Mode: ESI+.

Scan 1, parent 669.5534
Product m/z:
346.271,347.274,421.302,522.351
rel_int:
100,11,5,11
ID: Best ion formula, uncertain: C40H74N2NaO4+. Retention 430 s.
Peak formulas, by exact mass: 421.302 C22H42N2NaO4+; 346.271 C20H37NNaO2+

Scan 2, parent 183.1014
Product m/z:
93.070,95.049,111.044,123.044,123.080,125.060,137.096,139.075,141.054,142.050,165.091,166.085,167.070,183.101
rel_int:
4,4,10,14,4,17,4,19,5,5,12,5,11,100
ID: Ion C10H15O3+, likely [M+H]+ of C10H14O3; structure open. Retention 387 s.
Peak formulas, by exact mass: 183.101 C10H15O3+ precursor; 167.070 C9H11O3+ (loss of CH4); 165.091 C10H13O2+ (loss of H2O); 141.054 C7H9O3+ (loss of C3H6); 139.075 C8H11O2+ (loss of C2H4O); 137.096 C9H13O+ (loss of CH2O2); 125.060 C7H9O2+ (loss of C3H6O); 123.080 C8H11O+ (loss of C2H4O2); 123.044 C7H7O2+ (loss of C3H8O); 111.044 C6H7O2+ (loss of C4H8O); 95.049 C6H7O+ (loss of C4H8O2); 93.070 C7H9+ (loss of C3H6O3)

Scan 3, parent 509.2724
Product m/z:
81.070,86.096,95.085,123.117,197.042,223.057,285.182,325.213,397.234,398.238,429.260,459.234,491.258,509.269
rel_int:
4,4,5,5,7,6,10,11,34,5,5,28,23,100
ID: Low-mass fragments fit 123.117 C9H15+, 95.085 C7H11+, 86.096 C5H12N+, 81.070 C6H9+. Retention 315 s.

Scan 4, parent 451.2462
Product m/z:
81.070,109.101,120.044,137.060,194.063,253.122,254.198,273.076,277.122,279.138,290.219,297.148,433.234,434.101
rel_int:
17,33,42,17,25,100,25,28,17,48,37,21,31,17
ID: Best ion formula, uncertain: C28H35O5+. Retention 324 s.
Peak formulas, by exact mass: 297.148 C19H21O3+ (loss of C9H14O2); 279.138 C19H19O2+ (loss of C9H16O3); 277.122 C19H17O2+ (loss of C9H18O3); 273.076 C15H13O5+ (loss of C13H22); 253.122 C17H17O2+ (loss of C11H18O3); 137.060 C8H9O2+; 109.101 C8H13+; 81.070 C6H9+

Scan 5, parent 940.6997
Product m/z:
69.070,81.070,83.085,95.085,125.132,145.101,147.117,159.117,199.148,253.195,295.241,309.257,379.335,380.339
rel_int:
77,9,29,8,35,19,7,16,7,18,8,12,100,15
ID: Low-mass fragments fit 159.117 C12H15+, 147.117 C11H15+, 145.101 C11H13+, 125.132 C9H17+, 95.085 C7H11+, 83.085 C6H11+, 81.070 C6H9+, 69.070 C5H9+. Retention 486 s.

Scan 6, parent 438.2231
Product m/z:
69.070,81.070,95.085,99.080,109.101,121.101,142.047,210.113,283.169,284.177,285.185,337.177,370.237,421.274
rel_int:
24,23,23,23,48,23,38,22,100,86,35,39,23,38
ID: Low-mass fragments fit 109.101 C8H13+, 99.080 C6H11O+, 95.085 C7H11+, 81.070 C6H9+, 69.070 C5H9+. Tentative formulas, best first: C21H32N3O7+ 0.45. Retention 354 s.

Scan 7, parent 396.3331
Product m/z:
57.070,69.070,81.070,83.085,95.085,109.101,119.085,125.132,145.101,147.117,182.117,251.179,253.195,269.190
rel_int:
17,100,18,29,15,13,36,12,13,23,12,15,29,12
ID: Low-mass fragments fit 147.117 C11H15+, 145.101 C11H13+, 125.132 C9H17+, 119.085 C9H11+, 109.101 C8H13+, 95.085 C7H11+, 83.085 C6H11+, 81.070 C6H9+, 69.070 C5H9+, 57.070 C4H9+. Retention 490 s.

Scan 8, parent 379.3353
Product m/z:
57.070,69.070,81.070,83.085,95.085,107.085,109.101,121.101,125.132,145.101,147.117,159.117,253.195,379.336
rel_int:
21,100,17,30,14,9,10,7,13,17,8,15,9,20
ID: Best ion formula, uncertain: C28H43+. Retention 524 s.
Peak formulas, by exact mass: 379.336 C28H43+ precursor; 253.195 C19H25+ (loss of C9H18); 159.117 C12H15+; 147.117 C11H15+; 145.101 C11H13+; 125.132 C9H17+; 109.101 C8H13+; 107.085 C8H11+; 95.085 C7H11+; 83.085 C6H11+; 81.070 C6H9+; 69.070 C5H9+; 57.070 C4H9+

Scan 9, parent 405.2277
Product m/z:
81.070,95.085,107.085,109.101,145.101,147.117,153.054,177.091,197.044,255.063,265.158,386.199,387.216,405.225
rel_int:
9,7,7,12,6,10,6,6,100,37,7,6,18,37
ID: Ion C23H33O6+, likely [M+H]+ of C23H32O6; structure open. Retention 328 s.
Peak formulas, by exact mass: 405.225 C23H33O6+ precursor; 387.216 C23H31O5+ (loss of H2O); 197.044 C9H9O5+; 177.091 C11H13O2+; 153.054 C8H9O3+; 147.117 C11H15+; 145.101 C11H13+; 109.101 C8H13+; 107.085 C8H11+; 95.085 C7H11+; 81.070 C6H9+

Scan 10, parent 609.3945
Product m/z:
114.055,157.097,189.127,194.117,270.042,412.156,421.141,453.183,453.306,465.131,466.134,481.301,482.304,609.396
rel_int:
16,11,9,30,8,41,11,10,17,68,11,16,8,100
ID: Ion C30H53N6O7+, likely [M+H]+ of C30H52N6O7; structure open. Retention 504 s.

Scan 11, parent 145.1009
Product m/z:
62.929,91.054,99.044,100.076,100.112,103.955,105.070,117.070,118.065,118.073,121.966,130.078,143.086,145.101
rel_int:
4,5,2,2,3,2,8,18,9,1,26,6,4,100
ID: Ion formula C11H13+; adduct and structure open. Retention 438 s.

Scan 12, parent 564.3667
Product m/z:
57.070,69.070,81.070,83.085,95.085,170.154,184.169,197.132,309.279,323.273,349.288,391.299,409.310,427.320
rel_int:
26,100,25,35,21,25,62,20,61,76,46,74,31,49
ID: Tentative formulas, best first: C35H50NO5+ 0.66. If C35H50NO5+: peaks explained: 427.320 C28H43O3+, 409.310 C28H41O2+, 391.299 C28H39O+, 349.288 C26H37+, 323.273 C24H35+, 309.279 C20H37O2+, 197.132 C15H17+, 184.169 C11H22NO+, 170.154 C10H20NO+, 95.085 C7H11+, 83.085 C6H11+, 81.070 C6H9+, 69.070 C5H9+, 57.070 C4H9+. Retention 524 s.

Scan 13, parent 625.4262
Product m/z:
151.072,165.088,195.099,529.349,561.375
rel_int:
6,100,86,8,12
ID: Unknown. Retention 481 s.

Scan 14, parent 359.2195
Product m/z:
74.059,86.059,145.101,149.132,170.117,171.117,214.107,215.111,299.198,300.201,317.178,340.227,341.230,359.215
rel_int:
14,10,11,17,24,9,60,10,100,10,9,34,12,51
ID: Losses from the precursor: C2H4O2 to 299.198. Low-mass fragments fit 170.117 C9H16NO2+, 149.132 C11H17+, 145.101 C11H13+. Retention 425 s.

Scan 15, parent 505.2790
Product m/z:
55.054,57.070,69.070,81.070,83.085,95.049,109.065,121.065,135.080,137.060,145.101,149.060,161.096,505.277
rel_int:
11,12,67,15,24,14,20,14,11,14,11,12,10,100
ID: Best ion formula, uncertain: C28H41O8+. Retention 333 s.
Peak formulas, by exact mass: 505.277 C28H41O8+ precursor; 161.096 C11H13O+; 149.060 C9H9O2+; 145.101 C11H13+; 137.060 C8H9O2+; 135.080 C9H11O+; 121.065 C8H9O+; 109.065 C7H9O+; 95.049 C6H7O+; 83.085 C6H11+; 81.070 C6H9+; 69.070 C5H9+; 57.070 C4H9+; 55.054 C4H7+

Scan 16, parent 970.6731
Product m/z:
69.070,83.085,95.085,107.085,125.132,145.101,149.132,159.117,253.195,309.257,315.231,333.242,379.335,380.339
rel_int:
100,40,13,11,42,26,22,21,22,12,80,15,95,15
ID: Low-mass fragments fit 159.117 C12H15+, 149.132 C11H17+, 145.101 C11H13+, 125.132 C9H17+, 107.085 C8H11+, 95.085 C7H11+, 83.085 C6H11+, 69.070 C5H9+. Retention 482 s.

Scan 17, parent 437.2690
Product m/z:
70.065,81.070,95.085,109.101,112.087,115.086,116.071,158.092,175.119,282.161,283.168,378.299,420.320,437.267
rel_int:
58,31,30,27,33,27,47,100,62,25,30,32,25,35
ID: Low-mass fragments fit 158.092 C6H12N3O2+, 116.071 C5H10NO2+, 115.086 C5H11N2O+, 112.087 C5H10N3+, 109.101 C8H13+, 95.085 C7H11+, 81.070 C6H9+, 70.065 C4H8N+. Commonly read as 70.065 (proline immonium), though other structures fit. Tentative formulas, best first: C21H37N6O2S+ 0.20. Retention 367 s.

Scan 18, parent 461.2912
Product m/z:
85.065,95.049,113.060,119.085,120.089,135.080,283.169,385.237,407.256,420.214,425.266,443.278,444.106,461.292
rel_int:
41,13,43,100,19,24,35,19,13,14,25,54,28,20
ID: Low-mass fragments fit 135.080 C9H11O+, 119.085 C9H11+, 113.060 C6H9O2+, 95.049 C6H7O+, 85.065 C5H9O+. Retention 352 s.

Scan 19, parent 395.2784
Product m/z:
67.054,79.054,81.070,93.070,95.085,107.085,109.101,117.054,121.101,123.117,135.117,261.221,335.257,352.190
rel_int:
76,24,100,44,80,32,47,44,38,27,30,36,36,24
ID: Ion C23H39O5+, likely [M+H]+ of C23H38O5; structure open. Likely class: Glycerolipids. Retention 330 s.
Peak formulas, by exact mass: 335.257 C21H35O3+ (loss of C2H4O2); 261.221 C18H29O+ (loss of C5H10O4); 135.117 C10H15+; 123.117 C9H15+; 117.054 C5H9O3+; 109.101 C8H13+; 107.085 C8H11+; 95.085 C7H11+; 93.070 C7H9+; 81.070 C6H9+; 79.054 C6H7+; 67.054 C5H7+

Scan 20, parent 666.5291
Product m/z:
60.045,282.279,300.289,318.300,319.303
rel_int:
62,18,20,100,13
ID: Tentative formulas, best first: C39H72NO7+ 0.84. If C39H72NO7+: fragments: 318.300 C18H40NO3+, 300.289 C18H38NO2+, 282.279 C18H36NO+, 60.045 C2H6NO+. Retention 355 s.

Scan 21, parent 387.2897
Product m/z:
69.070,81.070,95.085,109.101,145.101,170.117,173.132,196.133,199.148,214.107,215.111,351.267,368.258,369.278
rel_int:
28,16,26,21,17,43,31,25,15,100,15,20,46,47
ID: Ion C25H39O3+, likely [M+H]+ of C25H38O3; structure open. Retention 453 s.
Possible structures for C25H38O3 [M+H]+ (probability): 6-epi-ophiobolin C, CC(C)=CCCC(C)C1CCC2(C)CC3C(C(=O)CC3(C)O)C(C=O)=CCC12 0.11; other 0.89
Peak formulas, by exact mass: 369.278 C25H37O2+ (loss of H2O); 351.267 C25H35O+ (loss of 2 H2O); 199.148 C15H19+ (loss of C10H20O3); 173.132 C13H17+; 145.101 C11H13+; 109.101 C8H13+; 95.085 C7H11+; 81.070 C6H9+; 69.070 C5H9+

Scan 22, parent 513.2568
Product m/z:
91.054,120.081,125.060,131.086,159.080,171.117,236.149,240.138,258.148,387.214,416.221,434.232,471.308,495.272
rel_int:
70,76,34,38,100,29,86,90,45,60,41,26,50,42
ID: Low-mass fragments fit 171.117 C13H15+, 131.086 C10H11+, 125.060 C7H9O2+, 120.081 C8H10N+, 91.054 C7H7+. Commonly read as 120.081 (phenylalanine immonium), 91.054 (benzyl or tropylium), though other structures fit. Retention 326 s.

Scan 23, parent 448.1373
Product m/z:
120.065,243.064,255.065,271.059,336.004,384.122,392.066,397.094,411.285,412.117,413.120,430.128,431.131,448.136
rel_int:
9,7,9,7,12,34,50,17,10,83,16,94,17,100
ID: Losses from the precursor: H2O to 430.128, 2 H2O to 412.117, CH2O2 + H2O to 384.122. Low-mass fragments fit 120.065 C4H10NO3+. Retention 318 s.

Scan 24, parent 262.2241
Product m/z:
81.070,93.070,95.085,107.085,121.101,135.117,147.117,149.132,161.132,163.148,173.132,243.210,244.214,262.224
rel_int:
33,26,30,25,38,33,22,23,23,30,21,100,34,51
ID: Ion C18H29O+, likely [M+H-H2O]+ of C18H30O2; structure open. What was isolated is the M+1 isotope of that ion. Retention 381 s.

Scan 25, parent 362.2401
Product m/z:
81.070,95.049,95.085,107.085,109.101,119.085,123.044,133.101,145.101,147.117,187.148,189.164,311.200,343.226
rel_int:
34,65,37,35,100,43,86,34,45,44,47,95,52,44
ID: Best ion formula, uncertain: C22H33O4+. What was isolated is the M+1 isotope of that ion. Retention 362 s.

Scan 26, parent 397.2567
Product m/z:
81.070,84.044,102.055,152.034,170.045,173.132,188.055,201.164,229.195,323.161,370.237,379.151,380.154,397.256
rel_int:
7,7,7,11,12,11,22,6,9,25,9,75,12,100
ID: Low-mass fragments fit 173.132 C13H17+, 170.045 C7H8NO4+, 102.055 C4H8NO2+, 84.044 C4H6NO+, 81.070 C6H9+. Retention 327 s.

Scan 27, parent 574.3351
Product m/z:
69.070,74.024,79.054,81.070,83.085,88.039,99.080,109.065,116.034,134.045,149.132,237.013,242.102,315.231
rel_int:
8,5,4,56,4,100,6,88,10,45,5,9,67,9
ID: Best ion formula, uncertain: C32H48NO8+. Retention 402 s.
Peak formulas, by exact mass: 315.231 C21H31O2+; 242.102 C11H16NO5+; 149.132 C11H17+; 134.045 C4H8NO4+; 116.034 C4H6NO3+; 109.065 C7H9O+; 99.080 C6H11O+; 88.039 C3H6NO2+; 83.085 C6H11+; 81.070 C6H9+; 79.054 C6H7+; 74.024 C2H4NO2+; 69.070 C5H9+

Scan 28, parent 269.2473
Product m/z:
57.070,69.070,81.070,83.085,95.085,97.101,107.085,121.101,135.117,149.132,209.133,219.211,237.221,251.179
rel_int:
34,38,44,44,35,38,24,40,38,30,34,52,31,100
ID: Ion formula C17H33O2+; adduct and structure open. Likely class: Fatty Acyls. Retention 464 s.
Possible structures for C17H34O3 [M+H-H2O]+ (probability): methyl 7-hydroxyhexadecanoate, CCCCCCCCCC(O)CCCCCC(=O)OC 0.07; methyl 10-hydroxyhexadecanoate, CCCCCCC(O)CCCCCCCCC(=O)OC 0.07; methyl 8-hydroxyhexadecanoate, CCCCCCCCC(O)CCCCCCC(=O)OC 0.06; methyl 6-hydroxyhexadecanoate, CCCCCCCCCCC(O)CCCCC(=O)OC 0.05; methyl 9-hydroxyhexadecanoate, CCCCCCCC(O)CCCCCCCC(=O)OC 0.03; other 0.72
Peak formulas, by exact mass: 237.221 C16H29O+ (loss of CH4O); 219.211 C16H27+ (loss of CH6O2); 135.117 C10H15+ (loss of C7H18O2); 107.085 C8H11+ (loss of C9H22O2); 97.101 C7H13+ (loss of C10H20O2); 95.085 C7H11+ (loss of C10H22O2); 83.085 C6H11+ (loss of C11H22O2); 81.070 C6H9+ (loss of C11H24O2); 69.070 C5H9+; 57.070 C4H9+

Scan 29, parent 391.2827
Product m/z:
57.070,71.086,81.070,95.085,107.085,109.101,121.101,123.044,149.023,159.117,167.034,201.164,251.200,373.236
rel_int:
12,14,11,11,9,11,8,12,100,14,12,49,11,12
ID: Best ion formula, uncertain: C24H39O4+. Retention 357 s.
Peak formulas, by exact mass: 251.200 C16H27O2+ (loss of C8H12O2); 201.164 C15H21+ (loss of C9H18O4); 167.034 C8H7O4+; 159.117 C12H15+; 149.023 C8H5O3+; 123.044 C7H7O2+; 109.101 C8H13+; 107.085 C8H11+; 95.085 C7H11+; 81.070 C6H9+; 71.086 C5H11+; 57.070 C4H9+

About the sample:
Species: Alternaria
MS platform: Q Exactive
Study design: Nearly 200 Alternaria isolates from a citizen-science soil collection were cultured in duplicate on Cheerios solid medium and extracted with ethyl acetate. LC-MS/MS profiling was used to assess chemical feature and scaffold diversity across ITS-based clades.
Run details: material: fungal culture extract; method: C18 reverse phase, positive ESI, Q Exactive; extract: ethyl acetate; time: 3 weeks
Title: Chemical and Genetic Fungal Diversity
MassIVE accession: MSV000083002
